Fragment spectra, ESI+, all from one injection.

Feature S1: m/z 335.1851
107.086   331 C8H11+; 119.086   352 C9H11+; 145.101   317; 159.117   393 C12H15+ loss of C7H12O5; 187.112   330 C13H15O+ loss of C6H12O4; 215.107   361 C14H15O2+ loss of C5H12O3; 229.123   381 C15H17O2+ loss of C4H10O3; 243.138   344; 243.174   290; 257.154   362 C17H21O2+ loss of C2H6O3; 271.169   707 C18H23O2+ loss of CH2O2 + H2O; 275.164   286; 289.180   458; 299.164   380; 303.159   341 C18H23O4+ loss of CH4O; 317.138   326; 317.175   918; 335.185   999 C19H27O5+ (precursor)
Assignment: The ion is C19H27O5+. It comes off at 463 s.

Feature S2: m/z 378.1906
81.071   157 C6H9+; 90.056   121; 109.065   199 C7H9O+; 173.096   124 C12H13O+; 255.138   155; 269.154   158 C18H21O2+ loss of C2H7NO4; 283.133   170 C18H19O3+ loss of C2H9NO3; 297.149   383 C19H21O3+ loss of CH7NO3; 301.144   149 C18H21O4+ loss of C2H7NO2; 315.159   420 C19H23O4+ loss of CH5NO2; 325.143   374; 325.180   140; 332.222   177; 343.154   969 C20H23O5+ loss of H2O + NH3; 343.191   241; 361.164   999; 361.201   153; 378.195   124 C20H28NO6+ (precursor)
Assignment: Ion C20H28NO6+, likely [M+NH4]+ of C20H24O6; structure open. It comes off at 464 s.

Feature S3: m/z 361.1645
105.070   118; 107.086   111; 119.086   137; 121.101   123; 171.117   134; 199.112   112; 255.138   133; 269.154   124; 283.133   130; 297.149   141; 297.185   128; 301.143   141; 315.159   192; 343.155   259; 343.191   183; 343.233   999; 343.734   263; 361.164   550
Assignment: Ion C20H25O6+, likely [M+H]+ of C20H24O6; structure open. It comes off at 464 s.

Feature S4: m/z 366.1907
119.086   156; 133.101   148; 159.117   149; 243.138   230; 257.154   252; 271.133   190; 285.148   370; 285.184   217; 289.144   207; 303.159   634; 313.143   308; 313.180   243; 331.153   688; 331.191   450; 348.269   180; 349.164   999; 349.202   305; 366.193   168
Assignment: Ion C19H28NO6+, likely [M+NH4]+ of C19H24O6; structure open. It comes off at 465 s.

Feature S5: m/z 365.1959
107.086   417 C8H11+; 119.086   397 C9H11+; 133.101   442; 145.101   476; 157.102   461 C12H13+; 213.127   457 C15H17O+ loss of C5H12O5; 241.158   413; 269.154   602 C18H21O2+ loss of C2H8O4; 283.169   705; 287.164   513; 301.180   726 C19H25O3+ loss of CH2O2 + H2O; 305.139   424 C17H21O5+ loss of C3H8O; 319.190   397; 329.175   822; 330.178   429; 347.185   999; 348.188   475; 365.197   762 C20H29O6+ (precursor)
Assignment: Ion C20H29O6+, likely [M+H]+ of C20H28O6; structure open. It comes off at 466 s.

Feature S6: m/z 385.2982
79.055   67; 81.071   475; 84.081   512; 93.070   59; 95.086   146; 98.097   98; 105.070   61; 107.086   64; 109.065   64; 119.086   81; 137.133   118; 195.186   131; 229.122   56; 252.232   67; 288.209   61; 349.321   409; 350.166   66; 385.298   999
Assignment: Low-mass fragments fit 137.133 C10H17+, 119.086 C9H11+, 109.065 C7H9O+, 107.086 C8H11+, 105.070 C8H9+, 98.097 C6H12N+, 95.086 C7H11+, 93.070 C7H9+, 84.081 C5H10N+, 81.071 C6H9+, 79.055 C6H7+. Often a marker: 84.081 (lysine or pipecolate immonium); isomers are possible. It comes off at 467 s.

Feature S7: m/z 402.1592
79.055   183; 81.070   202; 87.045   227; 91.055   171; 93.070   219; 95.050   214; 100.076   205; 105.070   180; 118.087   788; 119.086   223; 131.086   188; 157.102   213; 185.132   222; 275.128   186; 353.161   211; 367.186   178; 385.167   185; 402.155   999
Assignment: Low-mass fragments fit 157.102 C12H13+, 131.086 C10H11+, 119.086 C9H11+, 118.087 C5H12NO2+, 105.070 C8H9+, 100.076 C5H10NO+, 95.050 C6H7O+, 93.070 C7H9+, 91.055 C7H7+, 87.045 C4H7O2+, 81.070 C6H9+, 79.055 C6H7+. Often a marker: 91.055 (benzyl or tropylium); isomers are possible. It comes off at 467 s.

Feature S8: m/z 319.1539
145.101   320; 157.101   344 C12H13+ loss of C6H10O5; 159.117   298 C12H15+ loss of C6H8O5; 171.117   356 C13H15+ loss of C5H8O5; 173.096   253 C12H13O+ loss of C6H10O4; 185.133   263 C14H17+ loss of C4H6O5; 199.112   255 C14H15O+ loss of C4H8O4; 213.127   353 C15H17O+ loss of C3H6O4; 231.138   259; 241.123   252 C16H17O2+ loss of C2H6O3; 255.138   409 C17H19O2+ loss of CH2O2 + H2O; 255.174   248; 259.133   358; 273.149   500 C17H21O3+ loss of CH2O2; 273.185   317; 301.143   655; 301.180   599; 319.154   999 C18H23O5+ (precursor)
Assignment: Ion C18H23O5+, likely [M+H]+ of C18H22O5; structure open. It comes off at 468 s.

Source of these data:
Instrument: Q Exactive
Preparation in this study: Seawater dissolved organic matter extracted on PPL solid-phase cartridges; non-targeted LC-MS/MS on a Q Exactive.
Run type: pooled QC
Study: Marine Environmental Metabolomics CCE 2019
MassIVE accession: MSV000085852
